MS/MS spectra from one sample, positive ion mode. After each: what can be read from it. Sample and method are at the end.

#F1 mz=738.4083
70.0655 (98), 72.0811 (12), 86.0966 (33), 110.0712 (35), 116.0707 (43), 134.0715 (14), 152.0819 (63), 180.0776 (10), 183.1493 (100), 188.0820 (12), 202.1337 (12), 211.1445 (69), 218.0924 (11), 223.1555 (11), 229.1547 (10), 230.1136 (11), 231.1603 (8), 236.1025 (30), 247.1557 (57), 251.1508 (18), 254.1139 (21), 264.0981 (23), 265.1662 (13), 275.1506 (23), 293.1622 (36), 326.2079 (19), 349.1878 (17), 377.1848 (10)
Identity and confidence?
Likely formula C34H55N7O11 ([M+H]+, ion C34H56N7O11+). Estimated probability 0.75. Retention 287 s.
Ranked candidates for C34H55N7O11 [M+H]+: CC(C)CC(NC(=O)C1CCCN1C(=O)C(CC(C)C)NC(=O)C(Cc1cnc[nH]1)NCC(=O)C(O)C(O)C(O)CO)C(=O)N1CCCC1C(=O)O (in silico): 13%; not listed: 87%
Peak formulas, by exact mass: 70.0655: C4H8N+; 72.0811: C4H10N+; 86.0966: C5H12N+; 110.0712: C5H8N3+; 116.0707: C5H10NO2+; 134.0715: C7H8N3+; 152.0819: C7H10N3O+; 180.0776: C8H10N3O2+; 183.1493: C10H19N2O+; 188.0820: C10H10N3O+; 202.1337: C12H16N3+; 211.1445: C11H19N2O2+; 218.0924: C11H12N3O2+; 223.1555: C11H19N4O+; 229.1547: C11H21N2O3+; 230.1136: C9H16N3O4+; 236.1025: C11H14N3O3+; 247.1557: C13H19N4O+; 251.1508: C12H19N4O2+; 254.1139: C11H16N3O4+; 264.0981: C12H14N3O4+; 265.1662: C13H21N4O2+; 275.1506: C14H19N4O2+; 349.1878: C17H25N4O4+

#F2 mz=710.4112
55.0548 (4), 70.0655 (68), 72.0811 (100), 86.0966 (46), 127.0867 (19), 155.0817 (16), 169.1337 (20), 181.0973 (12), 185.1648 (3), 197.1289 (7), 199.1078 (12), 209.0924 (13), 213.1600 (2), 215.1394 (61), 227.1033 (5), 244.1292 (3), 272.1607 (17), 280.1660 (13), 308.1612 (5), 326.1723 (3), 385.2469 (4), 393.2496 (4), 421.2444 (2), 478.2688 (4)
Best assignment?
[M+H]+ of C33H55N7O10; probably CC(C)CC(NC(=O)C(NC(=O)C1CCCN1C(=O)C(N)CCC(=O)O)C(C)C)C(=O)NCC(=O)N1CCCC1C(=O)NC(C(=O)O)C(C)C or a near isomer. Estimated probability 0.74. Retention 283 s.
Ranked candidates for C33H55N7O10 [M+H]+: CC(C)CC(NC(=O)C(NC(=O)C1CCCN1C(=O)C(N)CCC(=O)O)C(C)C)C(=O)NCC(=O)N1CCCC1C(=O)NC(C(=O)O)C(C)C: 74%; not listed: 26%
Peak formulas, by exact mass: 70.0655: C4H8N+; 72.0811: C4H10N+; 86.0966: C5H12N+; 127.0867: C6H11N2O+; 155.0817: C7H11N2O2+; 169.1337: C9H17N2O+; 181.0973: C9H13N2O2+; 197.1289: C10H17N2O2+; 199.1078: C9H15N2O3+; 209.0924: C10H13N2O3+; 215.1394: C10H19N2O3+; 272.1607: C12H22N3O4+; 280.1660: C14H22N3O3+

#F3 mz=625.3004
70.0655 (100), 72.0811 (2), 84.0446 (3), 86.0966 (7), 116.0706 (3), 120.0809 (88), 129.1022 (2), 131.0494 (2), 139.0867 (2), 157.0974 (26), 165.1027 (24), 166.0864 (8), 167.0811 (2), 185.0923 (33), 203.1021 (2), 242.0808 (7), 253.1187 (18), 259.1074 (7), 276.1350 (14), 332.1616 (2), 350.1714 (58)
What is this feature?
Tentatively NC(=O)CCC(NC(=O)C(N)Cc1ccccc1)C(=O)N1CCCC1C(=O)NC(CO)C(=O)NC(Cc1ccccc1)C(=O)O or a related isomer (C31H40N6O8, [M+H]+). Estimated probability 0.62. Retention 284 s.
Ranked candidates for C31H40N6O8 [M+H]+: NC(=O)CCC(NC(=O)C(N)Cc1ccccc1)C(=O)N1CCCC1C(=O)NC(CO)C(=O)NC(Cc1ccccc1)C(=O)O: 62%; not listed: 38%
Peak formulas, by exact mass: 70.0655: C4H8N+; 86.0966: C5H12N+; 120.0809: C8H10N+; 157.0974: C7H13N2O2+; 165.1027: C9H13N2O+; 166.0864: C9H12NO2+; 185.0923: C8H13N2O3+; 242.0808: C14H12NO3+; 253.1187: C12H17N2O4+; 259.1074: C14H15N2O3+; 276.1350: C14H18N3O3+; 350.1714: C17H24N3O5+

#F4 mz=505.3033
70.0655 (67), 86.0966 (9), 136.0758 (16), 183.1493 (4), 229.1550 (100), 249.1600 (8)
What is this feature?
Tentatively CCC(C)C(NC(=O)C1CCCN1C(=O)C(NC(=O)C(N)Cc1ccc(O)cc1)C(C)CC)C(=O)O or a related isomer (C26H40N4O6, [M+H]+). Estimated probability 0.53. Retention 281 s.
Peak formulas, by exact mass: 70.0655: C4H8N+; 86.0966: C5H12N+; 136.0758: C8H10NO+; 183.1493: C10H19N2O+; 229.1550: C11H21N2O3+; 249.1600: C14H21N2O2+

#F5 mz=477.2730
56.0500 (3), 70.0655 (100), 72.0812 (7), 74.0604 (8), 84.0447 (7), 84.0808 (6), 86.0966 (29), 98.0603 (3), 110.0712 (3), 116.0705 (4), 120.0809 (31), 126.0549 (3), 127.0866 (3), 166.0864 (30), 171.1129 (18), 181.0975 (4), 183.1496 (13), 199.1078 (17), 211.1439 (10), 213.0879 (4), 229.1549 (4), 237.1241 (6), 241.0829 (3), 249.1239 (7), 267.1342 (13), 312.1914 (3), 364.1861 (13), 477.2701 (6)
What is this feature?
Likely formula C24H36N4O6 ([M+H]+, ion C24H37N4O6+). Likely class: Polypeptides. This scan alone may not settle the call. Estimated probability 0.88. Retention 280 s.
Ranked candidates for C24H36N4O6 [M+H]+: CCC(C)C(N)C(=O)N1CCCC1C(=O)NC(C(=O)NC(Cc1ccccc1)C(=O)O)C(C)O (in silico): 17%; not listed: 83%
Peak formulas, by exact mass: 70.0655: C4H8N+; 72.0812: C4H10N+; 74.0604: C3H8NO+; 84.0447: C4H6NO+; 84.0808: C5H10N+; 86.0966: C5H12N+; 120.0809: C8H10N+; 166.0864: C9H12NO2+; 171.1129: C8H15N2O2+; 181.0975: C9H13N2O2+; 183.1496: C10H19N2O+; 199.1078: C9H15N2O3+; 211.1439: C11H19N2O2+; 213.0879: C9H13N2O4+; 229.1549: C11H21N2O3+; 237.1241: C12H17N2O3+; 249.1239: C13H17N2O3+; 267.1342: C13H19N2O4+; 364.1861: C18H26N3O5+; 477.2701: C24H37N4O6+ (precursor)

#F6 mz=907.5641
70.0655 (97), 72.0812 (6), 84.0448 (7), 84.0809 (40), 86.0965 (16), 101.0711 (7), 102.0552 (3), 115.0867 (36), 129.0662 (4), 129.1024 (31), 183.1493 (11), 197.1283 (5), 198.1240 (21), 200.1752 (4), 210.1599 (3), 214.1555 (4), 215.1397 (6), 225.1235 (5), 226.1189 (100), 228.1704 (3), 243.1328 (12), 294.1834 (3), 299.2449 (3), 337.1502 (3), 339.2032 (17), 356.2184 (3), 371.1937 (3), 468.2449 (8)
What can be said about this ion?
Small ions: 129.1024 C6H13N2O+, 115.0867 C5H11N2O+, 101.0711 C4H9N2O+, 86.0965 C5H12N+, 84.0809 C5H10N+, 84.0448 C4H6NO+, 72.0812 C4H10N+, 70.0655 C4H8N+. Possible markers: 86.0965 (leucine or isoleucine immonium), 84.0809 (lysine or pipecolate immonium), 70.0655 (proline immonium). No formula scored well. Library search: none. Retention 287 s.

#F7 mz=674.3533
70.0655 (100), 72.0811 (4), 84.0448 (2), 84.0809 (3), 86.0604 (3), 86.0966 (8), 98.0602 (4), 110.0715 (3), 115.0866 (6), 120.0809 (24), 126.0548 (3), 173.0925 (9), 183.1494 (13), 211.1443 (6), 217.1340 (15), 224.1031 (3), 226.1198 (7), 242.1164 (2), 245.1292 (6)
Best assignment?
Tentatively CC(C)C(NC(=O)C(CO)NC(=O)C(CCC(N)=O)NC(=O)C1CCCN1C(=O)C1CCCN1C(=O)C(N)Cc1ccccc1)C(=O)O or a related isomer (C32H47N7O9, [M+H]+). Likely class: Polypeptides. Estimated probability 0.68. Retention 284 s.
Ranked candidates for C32H47N7O9 [M+H]+: CC(C)C(NC(=O)C(CO)NC(=O)C(CCC(N)=O)NC(=O)C1CCCN1C(=O)C1CCCN1C(=O)C(N)Cc1ccccc1)C(=O)O: 68%; not listed: 32%
Peak formulas, by exact mass: 70.0655: C4H8N+; 86.0966: C5H12N+; 98.0602: C5H8NO+; 115.0866: C5H11N2O+; 120.0809: C8H10N+; 173.0925: C7H13N2O3+; 183.1494: C10H19N2O+; 211.1443: C11H19N2O2+; 217.1340: C13H17N2O+; 245.1292: C14H17N2O2+

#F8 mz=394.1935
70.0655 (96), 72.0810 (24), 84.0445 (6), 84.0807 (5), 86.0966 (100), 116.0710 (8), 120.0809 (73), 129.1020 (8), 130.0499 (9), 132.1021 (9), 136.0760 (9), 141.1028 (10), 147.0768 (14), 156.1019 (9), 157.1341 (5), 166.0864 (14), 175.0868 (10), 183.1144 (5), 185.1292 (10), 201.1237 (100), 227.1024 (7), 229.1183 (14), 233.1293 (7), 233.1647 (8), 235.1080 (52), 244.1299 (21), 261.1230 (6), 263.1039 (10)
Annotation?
Small ions: 157.1341 C8H17N2O+, 156.1019 C8H14NO2+, 147.0768 C5H11N2O3+, 141.1028 C7H13N2O+, 136.0760 C8H10NO+, 132.1021 C6H14NO2+, 130.0499 C5H8NO3+, 129.1020 C6H13N2O+, 120.0809 C8H10N+, 116.0710 C5H10NO2+, 86.0966 C5H12N+, 84.0807 C5H10N+, 84.0445 C4H6NO+, 72.0810 C4H10N+, 70.0655 C4H8N+. Possible markers: 120.0809 (phenylalanine immonium), 86.0966 (leucine or isoleucine immonium), 70.0655 (proline immonium). Tentative formulas, best first: C14H28N5O8+ (97% of fragment height). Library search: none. Retention 282 s.

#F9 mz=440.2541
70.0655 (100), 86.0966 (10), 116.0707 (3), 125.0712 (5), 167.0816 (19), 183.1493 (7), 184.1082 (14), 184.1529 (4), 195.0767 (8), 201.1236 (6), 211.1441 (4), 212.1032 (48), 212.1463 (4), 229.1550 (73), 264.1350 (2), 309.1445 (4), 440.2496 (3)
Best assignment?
Small ions: 167.0816 C8H11N2O2+, 86.0966 C5H12N+, 70.0655 C4H8N+. Possible markers: 70.0655 (proline immonium). No formula scored well. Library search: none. Retention 289 s.

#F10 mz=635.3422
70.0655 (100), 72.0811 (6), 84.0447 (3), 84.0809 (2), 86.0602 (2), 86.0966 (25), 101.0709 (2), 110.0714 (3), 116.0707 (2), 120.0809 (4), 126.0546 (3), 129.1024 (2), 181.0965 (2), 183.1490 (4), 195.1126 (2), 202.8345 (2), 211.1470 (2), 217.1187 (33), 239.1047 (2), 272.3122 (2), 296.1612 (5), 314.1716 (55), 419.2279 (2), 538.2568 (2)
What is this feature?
Tentative composition C30H47N6O9+. Estimated probability 0.89. Retention 282 s.
Peak formulas, by exact mass: 70.0655: C4H8N+; 72.0811: C4H10N+; 86.0966: C5H12N+; 120.0809: C8H10N+; 183.1490: C10H19N2O+; 217.1187: C9H17N2O4+; 296.1612: C14H22N3O4+; 314.1716: C14H24N3O5+

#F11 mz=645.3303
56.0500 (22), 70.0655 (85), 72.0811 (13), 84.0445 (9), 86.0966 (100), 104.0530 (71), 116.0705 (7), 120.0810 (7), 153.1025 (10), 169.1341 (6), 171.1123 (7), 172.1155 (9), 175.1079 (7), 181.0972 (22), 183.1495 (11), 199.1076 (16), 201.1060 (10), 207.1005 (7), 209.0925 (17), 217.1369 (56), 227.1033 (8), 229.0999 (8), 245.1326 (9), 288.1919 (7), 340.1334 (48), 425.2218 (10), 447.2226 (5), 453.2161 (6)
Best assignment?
Tentative composition C28H49N6O9S+. Estimated probability 0.59. Retention 281 s.
Ranked candidates for C28H48N6O9S [M+H]+: CCC(C)C(NC(=O)C(CCSC)NC(=O)C1CCCN1C(=O)C(N)CCC(=O)O)C(=O)NCC(=O)NC(C(=O)O)C(C)C: 19%; not listed: 81%
Peak formulas, by exact mass: 56.0500: C3H6N+; 70.0655: C4H8N+; 72.0811: C4H10N+; 84.0445: C4H6NO+; 86.0966: C5H12N+; 104.0530: C4H10NS+; 116.0705: C5H10NO2+; 120.0810: C8H10N+; 153.1025: C8H13N2O+; 169.1341: C9H17N2O+; 171.1123: C8H15N2O2+; 172.1155: C9H18NS+; 175.1079: C7H15N2O3+; 181.0972: C9H13N2O2+; 183.1495: C10H19N2O+; 199.1076: C9H15N2O3+; 201.1060: C9H17N2OS+; 209.0925: C10H13N2O3+; 217.1369: C10H21N2OS+; 229.0999: C10H17N2O2S+; 288.1919: C13H26N3O4+

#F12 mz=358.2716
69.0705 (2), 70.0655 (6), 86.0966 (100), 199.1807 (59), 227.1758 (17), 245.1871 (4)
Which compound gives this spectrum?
Likely formula C18H35N3O4 ([M+H]+, ion C18H36N3O4+). Estimated probability 0.99. Retention 282 s.
Ranked candidates for C18H35N3O4 [M+H]+: Leu-leu-leu, CC(C)CC(N)C(=O)NC(CC(C)C)C(=O)NC(CC(C)C)C(=O)O: 15%; Ile-Ile-Ile, CCC(C)C(N)C(=O)NC(C(=O)NC(C(=O)O)C(C)CC)C(C)CC: 4%; not listed: 81%
Peak formulas, by exact mass: 70.0655: C4H8N+; 86.0966: C5H12N+; 199.1807: C11H23N2O+; 227.1758: C12H23N2O2+

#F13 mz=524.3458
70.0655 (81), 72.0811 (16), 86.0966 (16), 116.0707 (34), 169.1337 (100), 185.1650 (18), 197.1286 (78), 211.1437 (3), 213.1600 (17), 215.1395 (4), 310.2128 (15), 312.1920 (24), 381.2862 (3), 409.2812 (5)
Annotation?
Tentatively CC(C)CC(NC(=O)C(N)C(C)C)C(=O)N1CCCC1C(=O)NC(C(=O)N1CCCC1C(=O)O)C(C)C or a related isomer (C26H45N5O6, [M+H]+). Likely class: Polypeptides. Estimated probability 0.61. Retention 278 s.
Ranked candidates for C26H45N5O6 [M+H]+: CC(C)CC(NC(=O)C(N)C(C)C)C(=O)N1CCCC1C(=O)NC(C(=O)N1CCCC1C(=O)O)C(C)C: 61%; CCC(C)C(NC(=O)C(N)C(C)C)C(=O)N1CCCC1C(=O)NC(C(=O)N1CCCC1C(=O)O)C(C)C (in silico): 3%; not listed: 36%
Peak formulas, by exact mass: 70.0655: C4H8N+; 72.0811: C4H10N+; 86.0966: C5H12N+; 116.0707: C5H10NO2+; 169.1337: C9H17N2O+; 185.1650: C10H21N2O+; 197.1286: C10H17N2O2+; 213.1600: C11H21N2O2+; 215.1395: C10H19N2O3+; 310.2128: C16H28N3O3+; 312.1920: C15H26N3O4+; 409.2812: C21H37N4O4+

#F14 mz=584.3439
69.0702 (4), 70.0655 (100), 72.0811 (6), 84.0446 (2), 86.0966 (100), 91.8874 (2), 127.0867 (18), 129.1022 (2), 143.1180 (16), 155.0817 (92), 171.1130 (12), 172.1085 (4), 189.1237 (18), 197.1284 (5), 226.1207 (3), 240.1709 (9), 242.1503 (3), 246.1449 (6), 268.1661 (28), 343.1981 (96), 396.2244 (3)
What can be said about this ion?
Small ions: 171.1130 C8H15N2O2+, 155.0817 C7H11N2O2+, 143.1180 C7H15N2O+, 127.0867 C6H11N2O+, 86.0966 C5H12N+, 72.0811 C4H10N+, 70.0655 C4H8N+. Possible markers: 86.0966 (leucine or isoleucine immonium), 70.0655 (proline immonium). No formula scored well. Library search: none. Retention 276 s.

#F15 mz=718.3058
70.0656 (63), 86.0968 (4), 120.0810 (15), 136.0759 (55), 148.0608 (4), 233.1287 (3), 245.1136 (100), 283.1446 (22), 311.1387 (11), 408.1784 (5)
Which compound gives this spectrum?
Small ions: 136.0759 C8H10NO+, 120.0810 C8H10N+, 70.0656 C4H8N+. Possible markers: 136.0759 (tyrosine immonium), 120.0810 (phenylalanine immonium), 70.0656 (proline immonium). No formula scored well. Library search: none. Retention 281 s.

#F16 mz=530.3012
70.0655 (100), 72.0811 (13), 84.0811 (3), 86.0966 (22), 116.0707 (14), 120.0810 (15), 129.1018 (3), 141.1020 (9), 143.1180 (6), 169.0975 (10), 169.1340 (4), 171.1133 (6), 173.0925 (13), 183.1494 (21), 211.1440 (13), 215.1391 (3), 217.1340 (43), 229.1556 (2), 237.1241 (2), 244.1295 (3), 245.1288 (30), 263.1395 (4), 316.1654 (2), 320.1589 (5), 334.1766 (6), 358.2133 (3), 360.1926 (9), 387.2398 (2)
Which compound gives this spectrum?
Small ions: 173.0925 C7H13N2O3+, 171.1133 C8H15N2O2+, 169.0975 C8H13N2O2+, 143.1180 C7H15N2O+, 120.0810 C8H10N+, 116.0707 C5H10NO2+, 86.0966 C5H12N+, 72.0811 C4H10N+, 70.0655 C4H8N+. Possible markers: 120.0810 (phenylalanine immonium), 86.0966 (leucine or isoleucine immonium), 70.0655 (proline immonium). No formula scored well. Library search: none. Retention 276 s.

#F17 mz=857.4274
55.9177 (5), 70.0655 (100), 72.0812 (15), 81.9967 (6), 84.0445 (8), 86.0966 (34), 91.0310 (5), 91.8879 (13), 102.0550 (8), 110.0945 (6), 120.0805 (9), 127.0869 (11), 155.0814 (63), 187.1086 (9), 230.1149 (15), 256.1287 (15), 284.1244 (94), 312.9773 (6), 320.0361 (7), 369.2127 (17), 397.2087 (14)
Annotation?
Small ions: 155.0814 C7H11N2O2+, 127.0869 C6H11N2O+, 120.0805 C8H10N+, 102.0550 C4H8NO2+, 86.0966 C5H12N+, 84.0445 C4H6NO+, 72.0812 C4H10N+, 70.0655 C4H8N+. Possible markers: 86.0966 (leucine or isoleucine immonium), 70.0655 (proline immonium). No formula scored well. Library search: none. Retention 282 s.

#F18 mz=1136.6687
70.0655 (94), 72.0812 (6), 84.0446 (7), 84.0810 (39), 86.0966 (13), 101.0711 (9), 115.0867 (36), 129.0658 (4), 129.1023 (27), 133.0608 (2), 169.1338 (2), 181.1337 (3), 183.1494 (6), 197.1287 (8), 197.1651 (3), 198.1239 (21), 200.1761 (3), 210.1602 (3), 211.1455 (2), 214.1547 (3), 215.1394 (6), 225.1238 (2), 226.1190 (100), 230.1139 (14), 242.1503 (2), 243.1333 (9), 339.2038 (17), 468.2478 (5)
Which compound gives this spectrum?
Small ions: 129.1023 C6H13N2O+, 115.0867 C5H11N2O+, 101.0711 C4H9N2O+, 86.0966 C5H12N+, 84.0810 C5H10N+, 84.0446 C4H6NO+, 72.0812 C4H10N+, 70.0655 C4H8N+. Possible markers: 84.0810 (lysine or pipecolate immonium), 70.0655 (proline immonium). No formula scored well. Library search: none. Retention 286 s.

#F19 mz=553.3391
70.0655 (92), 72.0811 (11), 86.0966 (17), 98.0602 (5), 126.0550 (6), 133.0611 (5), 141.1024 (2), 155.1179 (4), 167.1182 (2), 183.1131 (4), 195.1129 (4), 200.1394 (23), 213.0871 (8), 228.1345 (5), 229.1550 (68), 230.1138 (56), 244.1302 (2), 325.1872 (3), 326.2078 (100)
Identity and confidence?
Small ions: 126.0550 C6H8NO2+, 98.0602 C5H8NO+, 86.0966 C5H12N+, 72.0811 C4H10N+, 70.0655 C4H8N+. Possible markers: 86.0966 (leucine or isoleucine immonium), 70.0655 (proline immonium). Tentative formulas, best first: C31H45N4O5+ (100% of fragment height). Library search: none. Retention 276 s.

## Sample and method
Instrument: Q Exactive
Preparation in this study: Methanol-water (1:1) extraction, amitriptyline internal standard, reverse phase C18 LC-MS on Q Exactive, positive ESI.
Sample metadata: run type: medium control; setting: anaerobic; extract: methanol-water (1:1); medium: diluted BHI; treatment: none (BHI only); time: 6 h; method: C18 reverse phase, positive ESI, Q Exactive
Study: Bacteroides thetaiotaomicron
